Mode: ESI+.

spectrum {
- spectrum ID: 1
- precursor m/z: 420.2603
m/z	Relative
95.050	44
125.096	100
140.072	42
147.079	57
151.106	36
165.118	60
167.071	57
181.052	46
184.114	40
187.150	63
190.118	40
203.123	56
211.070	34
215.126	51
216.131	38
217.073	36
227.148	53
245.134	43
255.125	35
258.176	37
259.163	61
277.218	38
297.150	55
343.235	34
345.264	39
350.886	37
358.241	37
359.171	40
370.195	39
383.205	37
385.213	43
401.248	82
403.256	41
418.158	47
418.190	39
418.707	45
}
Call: Fragments with one fitting formula: 151.106 C5H15N2O3+, 95.050 C6H7O+. It comes off at 273 s.

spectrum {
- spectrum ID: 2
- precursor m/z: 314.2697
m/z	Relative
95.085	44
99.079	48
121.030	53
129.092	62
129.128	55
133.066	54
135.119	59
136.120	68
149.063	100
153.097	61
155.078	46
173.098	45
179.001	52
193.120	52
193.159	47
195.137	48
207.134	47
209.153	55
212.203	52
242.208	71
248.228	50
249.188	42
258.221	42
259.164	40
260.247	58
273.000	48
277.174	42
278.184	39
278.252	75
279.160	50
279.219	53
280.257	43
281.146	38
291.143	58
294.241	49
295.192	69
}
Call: Ion formula probably C18H36NO3+. Much of the strong signal is not assigned to this ion. It comes off at 278 s.

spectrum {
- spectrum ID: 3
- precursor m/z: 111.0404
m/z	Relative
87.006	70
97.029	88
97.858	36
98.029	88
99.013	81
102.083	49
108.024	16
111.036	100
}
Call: Unknown. It comes off at 320 s.

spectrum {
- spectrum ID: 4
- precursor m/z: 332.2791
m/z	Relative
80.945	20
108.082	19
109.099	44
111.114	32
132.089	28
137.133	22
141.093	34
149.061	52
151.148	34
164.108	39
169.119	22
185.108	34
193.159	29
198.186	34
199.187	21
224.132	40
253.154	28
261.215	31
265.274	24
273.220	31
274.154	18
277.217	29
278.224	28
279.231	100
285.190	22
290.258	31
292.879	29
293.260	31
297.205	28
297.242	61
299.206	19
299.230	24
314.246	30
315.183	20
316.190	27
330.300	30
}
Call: Ion formula probably C18H38NO4+. Much of the strong signal is not assigned to this ion. It comes off at 320 s.

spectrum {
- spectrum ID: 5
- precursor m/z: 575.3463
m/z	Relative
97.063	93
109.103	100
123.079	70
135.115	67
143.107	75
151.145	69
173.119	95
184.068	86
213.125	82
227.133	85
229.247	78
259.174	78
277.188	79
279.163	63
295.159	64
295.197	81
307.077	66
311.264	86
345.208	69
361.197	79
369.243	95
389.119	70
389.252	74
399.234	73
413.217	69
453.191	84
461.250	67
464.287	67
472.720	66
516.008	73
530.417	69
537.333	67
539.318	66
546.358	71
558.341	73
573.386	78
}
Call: Ion formula probably C29H51O11+. This scan alone may not settle the call. Much of the strong signal is not assigned to this ion. It comes off at 321 s.

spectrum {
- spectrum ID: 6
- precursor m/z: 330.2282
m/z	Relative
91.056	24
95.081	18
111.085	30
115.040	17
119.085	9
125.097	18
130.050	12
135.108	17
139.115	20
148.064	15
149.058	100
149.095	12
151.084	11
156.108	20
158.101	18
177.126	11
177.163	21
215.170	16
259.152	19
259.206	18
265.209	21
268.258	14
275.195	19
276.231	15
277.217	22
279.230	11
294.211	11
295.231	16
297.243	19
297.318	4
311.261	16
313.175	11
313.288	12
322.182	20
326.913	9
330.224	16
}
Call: Ion formula probably C17H32NO5+. Much of the strong signal is not assigned to this ion. It comes off at 325 s.

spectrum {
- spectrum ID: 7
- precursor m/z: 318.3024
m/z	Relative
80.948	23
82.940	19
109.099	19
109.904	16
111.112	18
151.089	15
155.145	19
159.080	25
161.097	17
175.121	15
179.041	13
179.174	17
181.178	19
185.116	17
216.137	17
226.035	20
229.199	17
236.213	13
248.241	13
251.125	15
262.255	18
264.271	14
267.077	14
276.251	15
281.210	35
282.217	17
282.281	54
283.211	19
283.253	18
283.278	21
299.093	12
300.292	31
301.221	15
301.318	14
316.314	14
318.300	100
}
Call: Ion formula probably C18H40NO3+. Much of the strong signal is not assigned to this ion. It comes off at 327 s.

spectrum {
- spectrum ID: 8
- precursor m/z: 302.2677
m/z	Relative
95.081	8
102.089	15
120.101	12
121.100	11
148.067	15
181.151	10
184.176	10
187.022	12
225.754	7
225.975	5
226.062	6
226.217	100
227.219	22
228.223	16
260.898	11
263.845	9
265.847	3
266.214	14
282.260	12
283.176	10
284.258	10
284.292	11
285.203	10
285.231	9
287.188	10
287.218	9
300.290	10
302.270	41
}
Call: Ion formula probably C17H36NO3+. It comes off at 345 s.

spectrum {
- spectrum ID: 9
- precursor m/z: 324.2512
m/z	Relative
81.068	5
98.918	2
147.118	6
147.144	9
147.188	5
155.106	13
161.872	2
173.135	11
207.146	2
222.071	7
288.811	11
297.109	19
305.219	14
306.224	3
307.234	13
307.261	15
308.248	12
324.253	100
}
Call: Ion formula probably C19H34NO3+. This scan alone may not settle the call. It comes off at 345 s.

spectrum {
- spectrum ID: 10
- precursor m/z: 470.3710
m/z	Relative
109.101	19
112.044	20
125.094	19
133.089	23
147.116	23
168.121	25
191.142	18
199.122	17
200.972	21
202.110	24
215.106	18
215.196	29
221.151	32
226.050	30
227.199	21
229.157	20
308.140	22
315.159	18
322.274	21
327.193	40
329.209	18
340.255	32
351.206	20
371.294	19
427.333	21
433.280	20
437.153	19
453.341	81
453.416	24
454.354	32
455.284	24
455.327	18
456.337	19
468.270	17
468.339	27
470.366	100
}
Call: The ion is C23H52NO8+. This scan alone may not settle the call. Much of the strong signal is not assigned to this ion. It comes off at 346 s.

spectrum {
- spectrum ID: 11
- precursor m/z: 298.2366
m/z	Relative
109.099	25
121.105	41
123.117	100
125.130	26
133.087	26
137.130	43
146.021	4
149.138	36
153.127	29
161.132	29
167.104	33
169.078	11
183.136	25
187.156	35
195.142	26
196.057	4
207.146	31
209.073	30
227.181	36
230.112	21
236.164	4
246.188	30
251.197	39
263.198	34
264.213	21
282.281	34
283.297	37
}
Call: Ion formula probably C17H32NO3+. This scan alone may not settle the call. It comes off at 351 s.

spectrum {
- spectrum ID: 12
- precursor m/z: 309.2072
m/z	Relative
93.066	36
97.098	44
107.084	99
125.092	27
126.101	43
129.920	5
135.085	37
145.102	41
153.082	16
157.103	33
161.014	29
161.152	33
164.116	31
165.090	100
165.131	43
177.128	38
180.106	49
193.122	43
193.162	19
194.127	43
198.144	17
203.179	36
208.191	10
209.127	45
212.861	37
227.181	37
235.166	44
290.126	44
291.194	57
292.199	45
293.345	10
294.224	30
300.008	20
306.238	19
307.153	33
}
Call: Ion formula probably C18H29O4+. Much of the strong signal is not assigned to this ion. It comes off at 361 s.

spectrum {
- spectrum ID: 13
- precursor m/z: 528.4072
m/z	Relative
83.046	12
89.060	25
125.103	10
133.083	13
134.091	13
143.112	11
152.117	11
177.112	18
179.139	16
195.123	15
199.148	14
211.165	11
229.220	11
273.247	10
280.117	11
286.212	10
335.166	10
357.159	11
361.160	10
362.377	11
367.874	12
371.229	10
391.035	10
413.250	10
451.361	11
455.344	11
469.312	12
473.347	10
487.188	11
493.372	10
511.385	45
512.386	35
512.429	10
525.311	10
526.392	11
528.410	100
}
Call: Precursor loses H2O + NH3 to 493.372. Fragments with one fitting formula: 89.060 C4H9O2+. Often a marker: 89.060 (polyethylene glycol unit); isomers are possible. It comes off at 367 s.

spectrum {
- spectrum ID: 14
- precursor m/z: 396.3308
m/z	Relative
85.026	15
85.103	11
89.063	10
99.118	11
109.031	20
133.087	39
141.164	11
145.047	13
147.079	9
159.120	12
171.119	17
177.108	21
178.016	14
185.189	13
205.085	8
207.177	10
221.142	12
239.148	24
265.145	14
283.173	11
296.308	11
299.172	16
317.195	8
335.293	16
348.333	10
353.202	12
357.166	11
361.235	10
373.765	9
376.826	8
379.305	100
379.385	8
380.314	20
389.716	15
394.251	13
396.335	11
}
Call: Ion formula probably C20H46NO6+. Much of the strong signal is not assigned to this ion. It comes off at 367 s.

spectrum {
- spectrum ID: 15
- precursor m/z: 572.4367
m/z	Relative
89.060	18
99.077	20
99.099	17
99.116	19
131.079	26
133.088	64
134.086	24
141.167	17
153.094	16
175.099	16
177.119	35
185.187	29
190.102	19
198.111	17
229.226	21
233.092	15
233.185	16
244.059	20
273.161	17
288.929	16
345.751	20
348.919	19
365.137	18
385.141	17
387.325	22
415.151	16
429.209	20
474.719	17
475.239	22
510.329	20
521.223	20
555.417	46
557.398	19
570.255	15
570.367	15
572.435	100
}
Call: Fragments with one fitting formula: 99.116 C7H15+, 89.060 C4H9O2+. Often a marker: 89.060 (polyethylene glycol unit); isomers are possible. It comes off at 368 s.

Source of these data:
Organism or sample type: Homo sapiens
Instrument: maXis
Clinical group: healthy
Time: week 9
Material: skin swab, Arm
Treatment: personal products resumed
Method: C18 positive ESI, maXis Q-TOF
Project: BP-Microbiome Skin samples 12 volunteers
